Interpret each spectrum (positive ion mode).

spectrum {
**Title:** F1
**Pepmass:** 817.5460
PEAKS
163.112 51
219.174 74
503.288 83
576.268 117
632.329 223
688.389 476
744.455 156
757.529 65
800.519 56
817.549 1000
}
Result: Ion formula probably C48H73N4O7+. A better scan would help confirm this. It comes off at 5.0 min.

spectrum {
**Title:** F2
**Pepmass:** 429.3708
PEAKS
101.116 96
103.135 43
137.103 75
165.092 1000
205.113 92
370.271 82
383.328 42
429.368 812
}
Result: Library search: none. Tentative formulas, best first: C29H49O2+ (32% of fragment height). It comes off at 5.2 min.

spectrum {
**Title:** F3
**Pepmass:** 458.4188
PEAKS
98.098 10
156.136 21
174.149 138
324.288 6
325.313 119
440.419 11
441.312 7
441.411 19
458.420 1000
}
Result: Ion formula probably C27H56NO4+. A better scan would help confirm this. It comes off at 5.2 min.

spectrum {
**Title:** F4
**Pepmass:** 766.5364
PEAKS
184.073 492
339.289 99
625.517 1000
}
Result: The ion is C43H77NO8P+. It comes off at 6.4 min.

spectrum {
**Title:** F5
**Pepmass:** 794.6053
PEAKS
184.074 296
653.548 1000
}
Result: Likely formula C46H84NO7P ([M+H]+, ion C46H85NO7P+). Likely class: Glycerophospholipids. It comes off at 7.2 min.
Assigned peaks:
  184.074: C5H15NO4P+

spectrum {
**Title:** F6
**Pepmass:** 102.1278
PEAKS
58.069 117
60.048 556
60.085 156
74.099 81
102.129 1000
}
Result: Ion formula probably C6H16N+. It comes off at 7.5 min.

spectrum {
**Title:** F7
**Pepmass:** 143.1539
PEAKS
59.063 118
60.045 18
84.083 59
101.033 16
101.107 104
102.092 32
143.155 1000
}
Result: Ion formula probably C8H19N2+. This ion alone may not settle the call. It comes off at 7.5 min.

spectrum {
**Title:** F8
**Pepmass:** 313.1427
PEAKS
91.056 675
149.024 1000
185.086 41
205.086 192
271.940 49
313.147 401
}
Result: Likely Benzyl butyl phthalate, CCCCOC(=O)c1ccccc1C(=O)OCc1ccccc1 or a close isomer (C19H20O4, [M+H]+). Likely class: Benzene and substituted derivatives. It comes off at 7.8 min.
Ranked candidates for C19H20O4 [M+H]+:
  Benzyl butyl phthalate, CCCCOC(=O)c1ccccc1C(=O)OCc1ccccc1 (0.45)
  something else (0.55)
Assigned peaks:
  149.024: C8H5O3+ (C11H16O lost)
  205.086: C12H13O3+ (C7H8O lost)
  313.147: C19H21O4+ (precursor)

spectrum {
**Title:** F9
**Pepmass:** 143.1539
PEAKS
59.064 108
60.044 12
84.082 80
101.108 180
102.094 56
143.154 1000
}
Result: Likely formula C8H18N2 ([M+H]+, ion C8H19N2+). It comes off at 8.1 min.

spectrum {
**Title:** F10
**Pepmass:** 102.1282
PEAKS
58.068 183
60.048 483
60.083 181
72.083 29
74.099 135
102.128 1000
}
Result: Ion formula probably C6H16N+. It comes off at 8.2 min.

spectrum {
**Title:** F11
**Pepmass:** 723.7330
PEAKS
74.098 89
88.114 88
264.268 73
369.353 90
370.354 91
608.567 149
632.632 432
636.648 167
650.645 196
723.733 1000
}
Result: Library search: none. Tentative formulas, best first: C46H95N2O3+ (38% of fragment height). It comes off at 8.9 min.

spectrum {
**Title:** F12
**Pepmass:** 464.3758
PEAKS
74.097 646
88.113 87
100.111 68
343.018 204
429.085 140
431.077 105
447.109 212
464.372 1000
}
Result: Ion formula probably C28H50NO4+. Likely class: Steroids and steroid derivatives. It comes off at 10.7 min.
Assigned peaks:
  74.097: C4H12N+
  88.113: C5H14N+
  100.111: C6H14N+
  464.372: C28H50NO4+ (precursor)

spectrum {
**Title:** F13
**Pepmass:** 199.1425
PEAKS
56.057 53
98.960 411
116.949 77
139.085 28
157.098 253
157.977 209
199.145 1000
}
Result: Ion formula probably C10H19N2O2+. It comes off at 17.9 min.

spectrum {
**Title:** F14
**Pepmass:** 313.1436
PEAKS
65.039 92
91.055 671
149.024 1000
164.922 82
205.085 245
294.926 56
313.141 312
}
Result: The ion is C19H21O4+. A better scan would help confirm this. It comes off at 17.9 min.

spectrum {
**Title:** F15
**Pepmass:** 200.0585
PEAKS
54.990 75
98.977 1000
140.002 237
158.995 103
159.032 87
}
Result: Likely calcium adduct ion: CaC7H14NO3+. It comes off at 18.0 min.

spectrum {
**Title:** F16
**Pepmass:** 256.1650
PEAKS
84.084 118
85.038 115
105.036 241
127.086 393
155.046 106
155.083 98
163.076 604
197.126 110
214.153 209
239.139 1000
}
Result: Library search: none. Tentative formulas, best first: C12H22N3O3+ (34% of fragment height). Top candidate: [M+H]+ of C12H21N3O3. If C12H22N3O3+: main product ions: 239.139 C12H19N2O3+, 163.076 C10H11O2+, 127.086 C6H11N2O+. Precursor loses NH3 to 239.139. It comes off at 18.0 min.

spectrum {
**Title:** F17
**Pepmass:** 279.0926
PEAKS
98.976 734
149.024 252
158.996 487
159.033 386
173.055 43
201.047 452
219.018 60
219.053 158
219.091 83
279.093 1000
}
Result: The ion is C18H16OP+. Some main peaks are unassigned, so the spectrum may be mixed. It comes off at 18.0 min.

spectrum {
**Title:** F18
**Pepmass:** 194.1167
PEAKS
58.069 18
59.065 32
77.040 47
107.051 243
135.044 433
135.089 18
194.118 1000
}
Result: The ion is C11H16NO2+. A better scan would help confirm this. It comes off at 18.0 min.
Assigned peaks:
  135.044: C8H7O2+ (C3H9N lost)
  194.118: C11H16NO2+ (precursor)

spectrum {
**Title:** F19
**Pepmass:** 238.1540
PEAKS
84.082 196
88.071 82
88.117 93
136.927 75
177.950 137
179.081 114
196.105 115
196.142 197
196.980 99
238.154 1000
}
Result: Ion formula probably C12H20N3O2+. This ion alone may not settle the call. It comes off at 18.0 min.

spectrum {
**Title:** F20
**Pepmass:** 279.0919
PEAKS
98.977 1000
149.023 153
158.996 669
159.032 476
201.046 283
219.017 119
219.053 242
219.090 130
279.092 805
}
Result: The ion is C18H16OP+. Some main peaks are unassigned, so the spectrum may be mixed. It comes off at 18.1 min.

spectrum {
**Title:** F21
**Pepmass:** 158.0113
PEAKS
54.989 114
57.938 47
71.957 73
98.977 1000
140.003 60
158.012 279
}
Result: Likely inorganic or metal-containing ion. It comes off at 18.3 min.

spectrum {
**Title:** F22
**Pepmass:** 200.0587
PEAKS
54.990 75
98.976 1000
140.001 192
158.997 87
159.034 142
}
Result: Likely calcium adduct ion: CaC7H14NO3+. It comes off at 18.3 min.

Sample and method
Sample origin: Homo sapiens
Sample metadata: method: reversed-phase LC-MS, positive mode, QTOF; treatment: rest; material: plasma; clinical group: healthy control
Data set: Metabolomics Workbench ST000763 - GNPS - Untargeted metabolomics and lipidomics of scleroderma PAH discovery cohort
Repository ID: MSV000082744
